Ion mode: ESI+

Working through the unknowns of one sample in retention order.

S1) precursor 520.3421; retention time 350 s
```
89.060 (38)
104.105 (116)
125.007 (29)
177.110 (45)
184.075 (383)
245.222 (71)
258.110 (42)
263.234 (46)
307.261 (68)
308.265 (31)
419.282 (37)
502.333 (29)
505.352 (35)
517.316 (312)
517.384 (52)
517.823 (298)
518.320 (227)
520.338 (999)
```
Ion formula C26H51NO7P+; adduct and structure open. A better scan would help confirm this.

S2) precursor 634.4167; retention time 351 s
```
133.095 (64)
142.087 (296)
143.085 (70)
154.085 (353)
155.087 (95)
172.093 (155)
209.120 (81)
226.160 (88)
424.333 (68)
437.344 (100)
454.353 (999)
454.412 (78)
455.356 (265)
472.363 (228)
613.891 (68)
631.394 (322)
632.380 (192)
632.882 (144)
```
Mass differences fit C6H10O5 to 472.363, C6H12O6 to 454.353. By mass alone: 143.085 C11H11+.

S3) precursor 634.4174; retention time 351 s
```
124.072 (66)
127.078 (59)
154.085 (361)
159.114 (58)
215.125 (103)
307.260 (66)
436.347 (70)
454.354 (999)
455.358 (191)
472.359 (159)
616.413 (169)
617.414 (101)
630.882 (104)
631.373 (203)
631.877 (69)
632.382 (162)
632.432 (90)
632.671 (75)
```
Mass differences fit C6H12O6 to 454.354.

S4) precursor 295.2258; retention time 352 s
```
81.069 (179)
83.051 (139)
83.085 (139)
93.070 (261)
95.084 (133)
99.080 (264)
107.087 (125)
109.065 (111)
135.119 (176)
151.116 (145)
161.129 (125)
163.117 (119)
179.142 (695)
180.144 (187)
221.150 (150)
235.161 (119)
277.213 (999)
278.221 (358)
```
Ion formula C18H31O3+; adduct and structure open. A better scan would help confirm this.

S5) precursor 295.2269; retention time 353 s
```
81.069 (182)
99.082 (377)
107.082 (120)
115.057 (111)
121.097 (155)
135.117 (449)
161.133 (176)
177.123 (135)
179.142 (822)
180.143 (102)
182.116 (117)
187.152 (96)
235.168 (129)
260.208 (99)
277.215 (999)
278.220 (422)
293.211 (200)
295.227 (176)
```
Ion C18H31O3+, likely [M+H]+ of C18H30O3; structure open.

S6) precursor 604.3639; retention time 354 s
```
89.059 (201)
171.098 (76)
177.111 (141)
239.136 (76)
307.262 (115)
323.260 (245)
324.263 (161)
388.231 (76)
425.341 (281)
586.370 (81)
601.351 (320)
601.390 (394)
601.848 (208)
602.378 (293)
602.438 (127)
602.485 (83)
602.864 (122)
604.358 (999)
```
By mass alone: 89.059 C4H9O2+. Often a marker: 89.059 (polyethylene glycol unit); isomers are possible.

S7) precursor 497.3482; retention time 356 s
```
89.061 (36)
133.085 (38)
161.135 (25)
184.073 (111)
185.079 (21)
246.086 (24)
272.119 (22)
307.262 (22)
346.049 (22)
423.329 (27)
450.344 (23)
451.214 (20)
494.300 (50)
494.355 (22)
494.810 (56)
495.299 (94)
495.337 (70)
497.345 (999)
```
By mass alone: 133.085 C6H13O3+. Often a marker: 133.085 (polyethylene glycol unit); isomers are possible.

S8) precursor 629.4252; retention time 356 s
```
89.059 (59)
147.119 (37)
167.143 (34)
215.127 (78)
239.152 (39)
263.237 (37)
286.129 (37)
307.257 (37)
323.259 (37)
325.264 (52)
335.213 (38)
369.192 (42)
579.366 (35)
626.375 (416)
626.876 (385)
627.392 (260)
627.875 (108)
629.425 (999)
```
By mass alone: 167.143 C11H19O+, 89.059 C4H9O2+.

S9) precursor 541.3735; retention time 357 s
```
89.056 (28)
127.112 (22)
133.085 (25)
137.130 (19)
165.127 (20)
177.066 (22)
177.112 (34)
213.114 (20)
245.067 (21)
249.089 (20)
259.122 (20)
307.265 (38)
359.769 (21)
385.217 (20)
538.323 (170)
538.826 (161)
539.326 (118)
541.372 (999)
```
By mass alone: 165.127 C11H17O+, 127.112 C8H15O+.

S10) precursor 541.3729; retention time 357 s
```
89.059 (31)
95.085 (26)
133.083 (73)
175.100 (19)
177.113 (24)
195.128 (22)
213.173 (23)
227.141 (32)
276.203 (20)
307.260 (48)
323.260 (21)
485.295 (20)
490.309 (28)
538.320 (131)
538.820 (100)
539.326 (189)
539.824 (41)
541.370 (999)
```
Ion formula probably C30H53O8+.

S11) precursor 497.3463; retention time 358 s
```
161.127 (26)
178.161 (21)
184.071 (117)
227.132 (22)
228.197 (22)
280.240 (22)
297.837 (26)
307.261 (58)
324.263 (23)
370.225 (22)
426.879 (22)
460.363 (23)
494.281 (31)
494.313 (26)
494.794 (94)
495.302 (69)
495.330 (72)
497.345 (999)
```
Unknown.

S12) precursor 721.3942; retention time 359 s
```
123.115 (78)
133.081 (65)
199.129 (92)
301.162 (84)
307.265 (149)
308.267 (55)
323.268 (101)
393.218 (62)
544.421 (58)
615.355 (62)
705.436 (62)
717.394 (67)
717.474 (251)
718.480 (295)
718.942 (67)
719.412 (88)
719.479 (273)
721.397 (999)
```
Unknown.

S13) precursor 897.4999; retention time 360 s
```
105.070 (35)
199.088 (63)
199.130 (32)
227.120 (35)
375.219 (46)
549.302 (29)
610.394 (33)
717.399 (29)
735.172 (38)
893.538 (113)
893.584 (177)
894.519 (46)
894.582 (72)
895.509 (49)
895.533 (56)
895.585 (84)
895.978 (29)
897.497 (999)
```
Ion formula probably C48H74NaO14+. A better scan would help confirm this.

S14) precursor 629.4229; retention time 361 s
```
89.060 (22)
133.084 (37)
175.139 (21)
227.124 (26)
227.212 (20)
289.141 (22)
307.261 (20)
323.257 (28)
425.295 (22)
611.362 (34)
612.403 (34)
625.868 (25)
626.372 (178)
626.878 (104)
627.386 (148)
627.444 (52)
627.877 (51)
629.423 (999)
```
By mass alone: 89.060 C4H9O2+.

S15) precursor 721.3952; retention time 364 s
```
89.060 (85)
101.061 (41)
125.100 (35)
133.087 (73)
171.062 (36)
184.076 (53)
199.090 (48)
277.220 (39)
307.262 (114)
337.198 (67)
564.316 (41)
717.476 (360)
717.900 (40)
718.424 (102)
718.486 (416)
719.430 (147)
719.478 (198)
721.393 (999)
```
By mass alone: 89.060 C4H9O2+. Often a marker: 89.060 (polyethylene glycol unit); isomers are possible.
